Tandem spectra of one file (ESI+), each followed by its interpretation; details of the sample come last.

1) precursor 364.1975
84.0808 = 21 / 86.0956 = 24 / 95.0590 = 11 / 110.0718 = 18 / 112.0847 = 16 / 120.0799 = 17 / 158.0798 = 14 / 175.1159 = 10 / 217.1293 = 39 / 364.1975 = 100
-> Small ions: 86.0956 C5H12N+, 84.0808 C5H10N+. Possible markers: 86.0956 (leucine or isoleucine immonium), 84.0808 (lysine or pipecolate immonium). RT = 2.1 min

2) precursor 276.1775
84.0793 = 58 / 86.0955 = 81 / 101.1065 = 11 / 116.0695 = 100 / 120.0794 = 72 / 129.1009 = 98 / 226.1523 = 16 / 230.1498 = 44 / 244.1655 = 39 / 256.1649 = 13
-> Small ions: 116.0695 C5H10NO2+, 101.1065 C5H13N2+, 86.0955 C5H12N+. Possible markers: 86.0955 (leucine or isoleucine immonium). RT = 2.2 min

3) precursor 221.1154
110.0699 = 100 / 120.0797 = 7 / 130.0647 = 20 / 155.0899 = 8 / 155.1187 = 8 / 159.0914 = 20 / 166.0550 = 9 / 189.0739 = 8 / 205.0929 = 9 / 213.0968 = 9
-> Unassigned. RT = 2.2 min

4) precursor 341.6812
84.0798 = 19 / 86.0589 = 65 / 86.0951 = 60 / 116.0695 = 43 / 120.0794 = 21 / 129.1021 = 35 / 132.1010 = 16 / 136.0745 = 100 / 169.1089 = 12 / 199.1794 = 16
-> Small ions: 116.0695 C5H10NO2+, 86.0951 C5H12N+, 86.0589 C4H8NO+, 84.0798 C5H10N+. Possible markers: 86.0951 (leucine or isoleucine immonium), 84.0798 (lysine or pipecolate immonium). RT = 2.3 min

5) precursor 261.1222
84.0790 = 12 / 86.0583 = 21 / 114.0537 = 8 C5H8NO2+ / 116.0693 = 9 C5H10NO2+ / 120.0796 = 65 / 121.0829 = 9 / 129.1014 = 7 C6H13N2O+ / 170.0684 = 25 C7H10N2O3+• / 256.1731 = 5 / 261.1227 = 100 C14H17N2O3+ (precursor)
-> [M+H]+ of C14H16N2O3; best candidate, uncertain: cyclo(Phe-4-Hyp), O=C1C(Cc2ccccc2)N=C(O)C2CC(O)CN12. Likely class: Carboxylic acids and derivatives. Estimated probability 0.52. RT = 2.4 min.
Possible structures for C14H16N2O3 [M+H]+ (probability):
- cyclo(Phe-4-Hyp), O=C1C(Cc2ccccc2)N=C(O)C2CC(O)CN12 (52%)
- cyclo(-L-Phe-D-6-Hyp), O=C1C(Cc2ccccc2)N=C(O)C2(O)CCCN12 (30%)
- 3S-hydroxylcyclo(S-Pro-S-Phe), O=C1NC(Cc2ccccc2)C(=O)N2C(O)CCC12 (4%)
- O=C1NC(Cc2ccccc2)C(=O)N2CCC(O)C12 (3%)
- none of these (11%)

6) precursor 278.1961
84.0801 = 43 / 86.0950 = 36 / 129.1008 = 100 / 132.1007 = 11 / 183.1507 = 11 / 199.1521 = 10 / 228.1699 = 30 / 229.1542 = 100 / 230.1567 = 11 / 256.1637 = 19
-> Small ions: 86.0950 C5H12N+, 84.0801 C5H10N+. Possible markers: 86.0950 (leucine or isoleucine immonium), 84.0801 (lysine or pipecolate immonium). RT = 2.4 min

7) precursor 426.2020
86.0959 = 11 C5H12N+ / 116.0694 = 88 C5H10NO2+ / 119.0488 = 8 C8H7O+ / 120.0794 = 96 / 129.1020 = 8 C6H13N2O+ / 136.0746 = 100 C8H10NO+ / 279.1335 = 16 C14H19N2O4+ / 283.1433 = 99 C17H19N2O2+ / 284.1412 = 11 C21H18N+ / 311.1391 = 27 C18H19N2O3+
-> Likely Phe-Tyr-Pro, NC(Cc1ccccc1)C(=O)NC(Cc1ccc(O)cc1)C(=O)N1CCCC1C(=O)O or a close isomer (C23H27N3O5, [M+H]+). Estimated probability 0.73. RT = 2.4 min.
Possible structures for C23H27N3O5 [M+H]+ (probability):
- Phe-Tyr-Pro, NC(Cc1ccccc1)C(=O)NC(Cc1ccc(O)cc1)C(=O)N1CCCC1C(=O)O (73%)
- none of these (27%)

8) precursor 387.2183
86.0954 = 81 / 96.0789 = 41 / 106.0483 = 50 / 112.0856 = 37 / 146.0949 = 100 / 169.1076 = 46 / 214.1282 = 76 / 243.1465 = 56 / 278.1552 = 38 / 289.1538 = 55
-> Small ions: 106.0483 C3H8NO3+, 86.0954 C5H12N+. Possible markers: 86.0954 (leucine or isoleucine immonium). RT = 2.5 min

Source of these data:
Study organism: Homo sapiens
Mass spectrometer: maXis
Preparation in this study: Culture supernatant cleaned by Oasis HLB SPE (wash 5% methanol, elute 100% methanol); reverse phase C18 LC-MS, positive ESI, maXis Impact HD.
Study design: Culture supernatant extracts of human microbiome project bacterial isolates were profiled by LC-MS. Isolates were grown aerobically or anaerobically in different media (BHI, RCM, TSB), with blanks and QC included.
Run details: method: C18 reverse phase, positive ESI, maXis Impact HD; material: culture supernatant; extract: SPE, 100% methanol elution; medium: brain heart infusion broth; setting: anaerobic
Project: HMP cultures full set
Accession: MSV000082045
